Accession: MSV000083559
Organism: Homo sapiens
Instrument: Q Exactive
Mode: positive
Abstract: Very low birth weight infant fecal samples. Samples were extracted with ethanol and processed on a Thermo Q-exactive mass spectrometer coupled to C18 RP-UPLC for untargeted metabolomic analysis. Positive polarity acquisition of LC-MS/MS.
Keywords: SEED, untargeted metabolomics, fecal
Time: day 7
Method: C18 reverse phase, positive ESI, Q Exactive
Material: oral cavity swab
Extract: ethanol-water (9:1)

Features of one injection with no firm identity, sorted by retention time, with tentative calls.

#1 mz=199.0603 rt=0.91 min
140.047, int 100 C7H8O3+• | 95.049, int 63 C6H7O+ | 171.085, int 24 | 155.070, int 23 C8H11O3+ (CO2 lost) | 123.044, int 22 C7H7O2+ (C2H4O3 lost) | 153.091, int 19 | 99.080, int 16 C6H11O+ (C3O4 lost) | 199.064, int 14 | 109.065, int 14 C7H9O+ (C2H2O4 lost) | 135.080, int 13 | 181.086, int 10 | 93.070, int 10 C7H9+ | 127.075, int 10 C7H11O2+ (C2O3 lost) | 111.080, int 10 C7H11O+ (C2O4 lost)
Call: C9H11O5+; most likely C9H10O5 as [M+H]+. No structure assigned. Class: Benzene and substituted derivatives. This scan alone may not settle the call.
Structure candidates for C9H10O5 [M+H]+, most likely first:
  Syringic acid, COc1cc(C(=O)O)cc(OC)c1O 30%
  3-Hydroxy-4,5-dimethoxybenzoic acid, COc1cc(C(=O)O)cc(O)c1OC 14%
  other 56%

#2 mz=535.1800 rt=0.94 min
535.178, int 100 precursor | 259.085, int 46 | 175.037, int 31 | 329.021, int 13 | 375.170, int 8 | 217.075, int 7 C4H11F2N4O4+ | 443.126, int 6 C22H19F2N3O5+• | 140.069, int 6 C5H9F3N+ | 199.065, int 6 | 508.159, int 4 | 439.523, int 4 | 373.128, int 4 | 242.968, int 4 | 294.328, int 4
Call: Tentatively O=[N+]([O-])c1cn2c(n1)OC(COc1ccc(N3CCC(OCc4ccc(OC(F)(F)F)cc4)CC3)cc1)C2 (C25H25F3N4O6, [M+H]+). This scan alone may not settle the call.
Structure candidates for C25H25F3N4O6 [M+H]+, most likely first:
  O=[N+]([O-])c1cn2c(n1)OC(COc1ccc(N3CCC(OCc4ccc(OC(F)(F)F)cc4)CC3)cc1)C2 58%
  other 42%

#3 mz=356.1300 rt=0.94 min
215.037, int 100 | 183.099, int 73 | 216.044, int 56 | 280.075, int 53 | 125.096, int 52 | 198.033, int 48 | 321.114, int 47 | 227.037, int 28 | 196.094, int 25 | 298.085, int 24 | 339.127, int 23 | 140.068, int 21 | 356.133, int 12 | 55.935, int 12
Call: Likely iron adduct ion: FeC16H28O5+. This scan alone may not settle the call.

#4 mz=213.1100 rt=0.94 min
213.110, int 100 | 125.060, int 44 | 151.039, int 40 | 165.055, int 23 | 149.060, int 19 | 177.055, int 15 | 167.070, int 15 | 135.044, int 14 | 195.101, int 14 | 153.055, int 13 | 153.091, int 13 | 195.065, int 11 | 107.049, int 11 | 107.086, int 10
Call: Best ion formula, uncertain: C9H18NaO4+. This spectrum alone may not be enough to confirm it.

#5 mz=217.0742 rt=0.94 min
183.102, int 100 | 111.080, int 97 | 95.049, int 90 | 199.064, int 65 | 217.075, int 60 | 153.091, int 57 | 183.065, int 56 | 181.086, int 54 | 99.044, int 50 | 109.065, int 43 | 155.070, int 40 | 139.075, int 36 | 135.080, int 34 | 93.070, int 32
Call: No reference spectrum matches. No formula scored well. Precursor loses H2O to 199.064. Low-mass fragments fit 111.080 C7H11O+, 109.065 C7H9O+, 95.049 C6H7O+, 93.070 C7H9+.

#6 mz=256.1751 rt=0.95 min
89.060, int 100 C4H9O2+ from *CCOCCO | 133.086, int 62 | 239.149, int 55 C10H23O6+ (NH3 lost) | 140.068, int 10 | 240.152, int 9 | 177.112, int 8 C8H17O4+ from *CCOCCOCCOCCO | 151.097, int 6 C6H15O4+ from *OCCOCCOCCO | 134.089, int 5 | 111.081, int 4 C7H11O+ | 90.063, int 4 | 99.044, int 4 C5H7O2+ | 239.128, int 4 | 95.049, int 4 | 121.065, int 3
Call: Likely pentaethylene glycol, OCCOCCOCCOCCOCCO (C10H22O6, [M+NH4]+). Class: Organooxygen compounds.
Structure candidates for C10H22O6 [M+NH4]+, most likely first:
  pentaethylene glycol, OCCOCCOCCOCCOCCO 80%
  other 20%

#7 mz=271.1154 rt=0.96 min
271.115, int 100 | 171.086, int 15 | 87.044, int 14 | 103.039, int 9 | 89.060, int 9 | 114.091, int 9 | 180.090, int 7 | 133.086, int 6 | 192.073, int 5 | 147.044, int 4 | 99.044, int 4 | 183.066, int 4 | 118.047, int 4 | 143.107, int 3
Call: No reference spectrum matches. No formula scored well. Low-mass fragments fit 143.107 C8H15O2+, 114.091 C6H12NO+, 103.039 C4H7O3+, 99.044 C5H7O2+, 89.060 C4H9O2+, 87.044 C4H7O2+.

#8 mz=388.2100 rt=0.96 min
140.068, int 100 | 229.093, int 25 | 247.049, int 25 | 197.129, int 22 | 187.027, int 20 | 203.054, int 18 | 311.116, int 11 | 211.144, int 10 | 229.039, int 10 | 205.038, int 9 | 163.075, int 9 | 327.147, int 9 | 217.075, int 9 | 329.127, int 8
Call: Best ion formula, uncertain: C22H30NO5+. This scan alone may not settle the call.

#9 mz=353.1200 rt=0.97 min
353.121, int 100 precursor | 183.100, int 15 C8H16NaO3+ | 185.042, int 4 C6H10NaO5+ | 85.028, int 2 C4H5O2+ | 125.096, int 2 | 140.069, int 2 | 101.060, int 1 C5H9O2+ | 191.068, int 1 C9H12NaO3+ | 193.048, int 1 C8H10NaO4+ | 83.049, int 1 C5H7O+ | 181.083, int 1 C8H14NaO3+ | 93.070, int 1 C7H9+ | 97.028, int 1 C5H5O2+ | 127.039, int 1 C6H7O3+
Call: C15H22NaO8+; most likely C15H22O8 as [M+Na]+. No structure assigned.

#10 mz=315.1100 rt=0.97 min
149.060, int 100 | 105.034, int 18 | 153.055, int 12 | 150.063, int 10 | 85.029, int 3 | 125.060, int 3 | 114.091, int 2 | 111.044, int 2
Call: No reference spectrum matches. Ranked ion formulas (unconfirmed): C15H15N4O4+ 0.13. Low-mass fragments fit 153.055 C8H9O3+.

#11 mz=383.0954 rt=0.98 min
383.095, int 100 precursor | 157.050, int 52 C7H9O4+ | 97.028, int 29 C5H5O2+ | 185.042, int 27 C6H10NaO5+ | 140.068, int 26 | 217.071, int 17 C9H13O6+ | 221.042, int 17 C9H10NaO5+ | 115.039, int 12 C5H7O3+ | 183.100, int 11 C8H16NaO3+ | 85.029, int 10 C4H5O2+ | 127.039, int 9 C6H7O3+ | 225.109, int 6 | 223.094, int 5 C10H16NaO4+ | 145.049, int 5 C6H9O4+
Call: C15H20NaO10+; most likely C15H20O10 as [M+Na]+. No structure assigned.

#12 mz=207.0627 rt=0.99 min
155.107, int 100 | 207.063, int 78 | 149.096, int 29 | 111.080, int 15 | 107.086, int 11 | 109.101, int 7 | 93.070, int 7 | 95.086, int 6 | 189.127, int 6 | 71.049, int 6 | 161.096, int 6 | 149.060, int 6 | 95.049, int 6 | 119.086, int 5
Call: Best ion formula, uncertain: C9H12NaO4+. Much of the strong signal is not assigned to this ion.

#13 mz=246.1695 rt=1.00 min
187.097, int 100 C9H15O4+ (C3H9N lost) | 217.075, int 90 | 199.064, int 83 | 246.170, int 51 precursor | 99.044, int 37 C5H7O2+ | 151.075, int 27 C9H11O2+ (C3H13NO2 lost) | 125.060, int 20 C7H9O2+ | 193.086, int 20 | 227.059, int 20 | 211.096, int 20 | 109.065, int 19 C7H9O+ | 115.075, int 18 C6H11O2+ | 97.065, int 18 C6H9O+ | 95.049, int 18 C6H7O+
Call: C12H24NO4+; most likely C12H24NO4 as [M]+. No structure assigned.
Structure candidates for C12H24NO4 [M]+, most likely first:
  2-(6-carboxyhexanoyloxy)ethyl-trimethylazanium, C[N+](C)(C)CCOC(=O)CCCCCC(=O)O (in silico) 12%
  other 88%

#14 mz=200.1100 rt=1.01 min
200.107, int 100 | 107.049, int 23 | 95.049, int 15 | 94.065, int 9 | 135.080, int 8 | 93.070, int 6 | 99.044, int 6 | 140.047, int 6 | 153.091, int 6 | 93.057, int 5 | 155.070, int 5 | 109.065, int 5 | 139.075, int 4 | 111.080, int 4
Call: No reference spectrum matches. Ranked ion formulas (unconfirmed): C10H18NOS+ 0.80. Assuming C10H18NOS+: fragments: 111.080 C7H11O+, 109.065 C7H9O+, 107.049 C7H7O+, 95.049 C6H7O+, 94.065 C6H8N+, 93.070 C7H9+.

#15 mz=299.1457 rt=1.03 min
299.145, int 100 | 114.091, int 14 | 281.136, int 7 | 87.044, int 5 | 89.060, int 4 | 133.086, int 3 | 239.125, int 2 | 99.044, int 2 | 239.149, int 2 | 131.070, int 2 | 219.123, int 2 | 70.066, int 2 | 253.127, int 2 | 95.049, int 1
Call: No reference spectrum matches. Ranked ion formulas (unconfirmed): C10H23N2O8+ 0.65. The first would be C10H22N2O8 as [M+H]+. Assuming C10H23N2O8+: peaks explained: 281.136 C10H21N2O7+, 239.125 C8H19N2O6+, 131.070 C6H11O3+, 114.091 C6H12NO+, 99.044 C5H7O2+, 95.049 C6H7O+, 89.060 C4H9O2+, 87.044 C4H7O2+, 70.066 C4H8N+. Precursor loses H2O to 281.136, C2H4O2 to 239.125.

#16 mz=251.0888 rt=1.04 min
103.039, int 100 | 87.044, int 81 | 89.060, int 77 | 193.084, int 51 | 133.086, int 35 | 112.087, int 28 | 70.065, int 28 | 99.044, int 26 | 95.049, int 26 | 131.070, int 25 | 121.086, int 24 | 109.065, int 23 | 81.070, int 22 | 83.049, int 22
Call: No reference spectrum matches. Ranked ion formulas (unconfirmed): C9H11N6O3+ 0.10. Low-mass fragments fit 131.070 C6H11O3+, 112.087 C5H10N3+, 103.039 C4H7O3+, 89.060 C4H9O2+, 87.044 C4H7O2+, 83.049 C5H7O+, 81.070 C6H9+, 70.065 C4H8N+.

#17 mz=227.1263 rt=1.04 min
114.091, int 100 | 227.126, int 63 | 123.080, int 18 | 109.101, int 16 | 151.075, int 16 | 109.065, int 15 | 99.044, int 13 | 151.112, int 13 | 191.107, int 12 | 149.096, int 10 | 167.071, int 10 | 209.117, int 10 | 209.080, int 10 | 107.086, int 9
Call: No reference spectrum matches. No formula scored well. Low-mass fragments fit 151.112 C10H15O+, 109.101 C8H13+, 109.065 C7H9O+, 107.086 C8H11+.

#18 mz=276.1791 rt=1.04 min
259.115, int 100 | 241.107, int 65 | 223.097, int 57 | 163.111, int 35 C11H15O+ | 99.044, int 33 C5H7O2+ | 195.102, int 32 C11H15O3+ (C2H11NO2 lost) | 177.091, int 32 C11H13O2+ (C2H13NO3 lost) | 181.087, int 32 C10H13O3+ (C3H13NO2 lost) | 167.070, int 28 | 97.065, int 28 C6H9O+ | 121.101, int 28 | 85.028, int 25 C4H5O2+ | 107.085, int 25 C8H11+ | 205.086, int 24
Call: Best ion formula, uncertain: C13H26NO5+. This ion alone may not settle the call.

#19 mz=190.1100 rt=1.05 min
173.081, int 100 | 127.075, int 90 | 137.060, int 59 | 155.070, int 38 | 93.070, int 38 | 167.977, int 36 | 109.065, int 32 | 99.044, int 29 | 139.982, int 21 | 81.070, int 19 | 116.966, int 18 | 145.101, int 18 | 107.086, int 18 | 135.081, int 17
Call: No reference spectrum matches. No formula scored well. Low-mass fragments fit 145.101 C11H13+, 81.070 C6H9+.

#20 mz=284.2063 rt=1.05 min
239.149, int 100 C10H23O6+ (C2H7N lost) | 89.060, int 73 C4H9O2+ | 133.086, int 61 | 223.094, int 27 | 70.065, int 14 | 267.157, int 12 | 225.111, int 12 | 240.153, int 11 | 112.087, int 10 | 177.112, int 9 | 169.049, int 9 | 99.044, int 9 C5H7O2+ | 170.057, int 8 | 109.065, int 6 C7H9O+
Call: C12H30NO6+; most likely C12H26O6 as [M+NH4]+. No structure assigned.
Structure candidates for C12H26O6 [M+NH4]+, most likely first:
  3,6,9,12,15-Pentaoxaheptadecan-1-ol, CCOCCOCCOCCOCCOCCO 30%
  other 70%

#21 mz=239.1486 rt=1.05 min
89.060, int 100 C4H9O2+ | 133.086, int 38 | 105.034, int 15 C7H5O+ | 163.075, int 13 | 59.050, int 8 C3H7O+ | 179.070, int 6 | 239.149, int 6 precursor | 95.049, int 5 C6H7O+ | 221.081, int 5 | 90.063, int 5 | 193.085, int 4 | 177.112, int 4 | 151.076, int 3 | 221.117, int 3
Call: [M+H]+ of C10H22O6; probably pentaethylene glycol, OCCOCCOCCOCCOCCO or a near isomer. Class: Organooxygen compounds.
Structure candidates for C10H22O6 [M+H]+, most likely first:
  pentaethylene glycol, OCCOCCOCCOCCOCCO 44%
  other 56%

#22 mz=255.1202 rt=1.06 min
255.120, int 100 precursor | 89.060, int 54 C4H9O2+ | 239.149, int 33 | 133.086, int 32 | 237.110, int 8 C11H18NaO4+ (H2O lost) | 177.113, int 6 C8H17O4+ (C3H3NaO lost) | 87.044, int 6 C4H7O2+ | 99.044, int 5 C5H7O2+ | 95.049, int 5 C6H7O+ | 109.065, int 5 C7H9O+ | 125.060, int 4 C7H9O2+ | 151.096, int 4 C6H15O4+ | 97.065, int 4 C6H9O+ | 177.091, int 4 C11H13O2+ (H7NaO3 lost)
Call: C11H20NaO5+; most likely C11H20O5 as [M+Na]+. No structure assigned. This scan alone may not settle the call.

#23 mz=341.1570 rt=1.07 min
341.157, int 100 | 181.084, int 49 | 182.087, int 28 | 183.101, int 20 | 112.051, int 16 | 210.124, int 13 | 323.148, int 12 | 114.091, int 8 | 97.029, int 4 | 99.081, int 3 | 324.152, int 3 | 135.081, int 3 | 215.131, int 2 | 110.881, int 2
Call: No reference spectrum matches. No formula scored well. Precursor loses H2O to 323.148. Low-mass fragments fit 114.091 C6H12NO+, 99.081 C6H11O+, 97.029 C5H5O2+.

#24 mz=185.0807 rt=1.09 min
151.075, int 100 | 125.060, int 81 C7H9O2+ (C2H4O2 lost) | 169.086, int 56 | 133.065, int 51 | 111.080, int 41 C7H11O+ (C2H2O3 lost) | 109.065, int 36 C7H9O+ (C2H4O3 lost) | 97.065, int 33 C6H9O+ (C3H4O3 lost) | 123.080, int 32 | 95.086, int 25 C7H11+ (C2H2O4 lost) | 139.076, int 24 C8H11O2+ (CH2O2 lost) | 167.070, int 23 C9H11O3+ (H2O lost) | 107.086, int 22 C8H11+ (CH2O4 lost) | 93.070, int 21 C7H9+ (C2H4O4 lost) | 167.107, int 21
Call: Ion formula C9H13O4+; adduct and structure open.

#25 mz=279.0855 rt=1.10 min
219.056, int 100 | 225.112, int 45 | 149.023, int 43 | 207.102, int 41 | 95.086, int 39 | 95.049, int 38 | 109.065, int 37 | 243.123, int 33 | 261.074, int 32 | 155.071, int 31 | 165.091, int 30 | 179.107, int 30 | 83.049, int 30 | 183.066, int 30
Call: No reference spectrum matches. No formula scored well. Precursor loses H2O to 261.074. Low-mass fragments fit 155.071 C8H11O3+, 109.065 C7H9O+, 95.086 C7H11+, 95.049 C6H7O+, 83.049 C5H7O+.

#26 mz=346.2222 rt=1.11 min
102.091, int 100 C5H12NO+ | 346.224, int 43 precursor | 137.060, int 19 C8H9O2+ | 123.117, int 19 C9H15+ | 183.065, int 16 C9H11O4+ | 301.132, int 8 | 155.070, int 8 C8H11O3+ | 123.044, int 8 C7H7O2+ | 167.034, int 8 C8H7O4+ | 85.029, int 7 C4H5O2+ | 95.049, int 4 C6H7O+ | 103.094, int 4 | 81.070, int 4 C6H9+ | 99.044, int 3
Call: Best ion formula, uncertain: C17H32NO6+.

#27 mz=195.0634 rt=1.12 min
195.063, int 100 precursor | 135.044, int 78 C8H7O2+ (H5NaO2 lost) | 135.081, int 37 | 149.096, int 35 | 107.086, int 30 | 89.060, int 23 C4H9O2+ | 138.066, int 22 | 178.050, int 22 | 177.091, int 22 | 107.049, int 20 C7H7O+ (CH5NaO3 lost) | 150.055, int 18 | 58.066, int 18 | 93.070, int 17 C7H9+ | 131.086, int 15
Call: Best ion formula, uncertain: C8H12NaO4+. This scan alone may not settle the call.

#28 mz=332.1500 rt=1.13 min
149.060, int 100 C9H9O2+ | 167.070, int 21 C9H11O3+ | 137.060, int 18 C8H9O2+ | 150.063, int 10 | 105.034, int 9 C7H5O+ | 151.039, int 5 C8H7O3+
Call: Tentatively Diethylene glycol dibenzoate, O=C(OCCOCCOC(=O)c1ccccc1)c1ccccc1 (C18H18O5, [M+NH4]+). Class: Benzene and substituted derivatives.
Structure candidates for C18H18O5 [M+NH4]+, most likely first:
  Diethylene glycol dibenzoate, O=C(OCCOCCOC(=O)c1ccccc1)c1ccccc1 67%
  other 33%

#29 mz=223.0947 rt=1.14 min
223.094, int 100 precursor | 124.076, int 19 | 136.076, int 18 | 99.044, int 13 C5H7O2+ | 165.053, int 13 | 95.049, int 10 C6H7O+ | 123.081, int 9 | 165.091, int 9 C10H13O2+ (H3NaO2 lost) | 163.112, int 8 | 178.086, int 7 | 135.081, int 7 | 109.065, int 6 C7H9O+ | 163.076, int 6 C10H11O2+ (H5NaO2 lost) | 177.091, int 6
Call: Ion formula C10H16NaO4+; adduct and structure open. This ion alone may not settle the call.
